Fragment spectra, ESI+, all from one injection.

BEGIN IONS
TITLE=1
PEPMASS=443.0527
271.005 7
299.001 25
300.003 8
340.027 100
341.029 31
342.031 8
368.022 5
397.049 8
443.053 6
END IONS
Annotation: Formula candidates: C20H15N2O8S+, score 0.29. Retention 6.8 min.

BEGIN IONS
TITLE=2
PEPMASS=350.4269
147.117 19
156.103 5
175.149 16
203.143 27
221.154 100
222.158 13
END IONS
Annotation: Low-mass fragments fit 147.117 C11H15+. Retention 10.2 min.

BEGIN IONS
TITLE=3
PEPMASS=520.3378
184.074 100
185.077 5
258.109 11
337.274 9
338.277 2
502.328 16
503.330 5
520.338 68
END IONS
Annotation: Ion C26H51NO7P+, likely [M+H]+ of C26H50NO7P; structure open. Retention 12.4 min.
Fragment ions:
- 520.338: C26H51NO7P+ (precursor)
- 502.328: C26H49NO6P+ (loss of H2O)
- 337.274: C21H37O3+
- 258.109: C8H21NO6P+
- 184.074: C5H15NO4P+

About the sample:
Species: Sorangium cellulosum
Acquired on: maXis 4G
Extract: culture extract
Medium: A medium
Strain: So ce38
Method: auto-MS2
Study: Sorangium cellulosum So ce38 and So ceGT47, various media, auto-MS2 and SPL-MS2
